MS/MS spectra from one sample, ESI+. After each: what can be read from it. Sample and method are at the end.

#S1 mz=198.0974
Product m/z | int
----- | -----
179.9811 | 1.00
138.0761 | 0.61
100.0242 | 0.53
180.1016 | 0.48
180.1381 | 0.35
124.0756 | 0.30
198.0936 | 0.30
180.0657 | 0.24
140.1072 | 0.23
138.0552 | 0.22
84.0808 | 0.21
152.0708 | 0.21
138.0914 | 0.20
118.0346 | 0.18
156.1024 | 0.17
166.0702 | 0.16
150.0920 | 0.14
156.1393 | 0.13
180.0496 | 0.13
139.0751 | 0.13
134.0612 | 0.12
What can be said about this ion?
Mass differences fit CH4O to 166.0702, C2H4O2 to 138.0761. Best ion formula, uncertain: C6H16NO6+. The call may need more than this one scan. Retention 1.5 min.

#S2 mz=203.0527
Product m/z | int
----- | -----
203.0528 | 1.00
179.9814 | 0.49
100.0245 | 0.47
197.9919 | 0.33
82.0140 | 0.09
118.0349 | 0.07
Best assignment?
Best ion formula, uncertain: C6H12NaO6+. The call may need more than this one scan. Much of the strong signal is not assigned to this ion. Retention 1.6 min.

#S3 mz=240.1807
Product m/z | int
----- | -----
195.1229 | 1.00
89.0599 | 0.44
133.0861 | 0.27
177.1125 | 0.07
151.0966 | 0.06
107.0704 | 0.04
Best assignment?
Mass differences fit C2H7N to 195.1229. Likely 3,6,9,12-Tetraoxatetradecan-1-ol, CCOCCOCCOCCOCCO (C10H22O5, [M+NH4]+). Confidence 0.73. Retention 1.9 min.
Candidates for C10H22O5 [M+NH4]+, with the chance of each: 3,6,9,12-Tetraoxatetradecan-1-ol, CCOCCOCCOCCOCCO, p=0.73; other, p=0.27

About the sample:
Source given for the study: environmental samples
Instrument: Q Exactive
Setting: coral reef
Material: reef water dissolved organic matter
Study: Moorea2021 Diel PearlJam Recharge
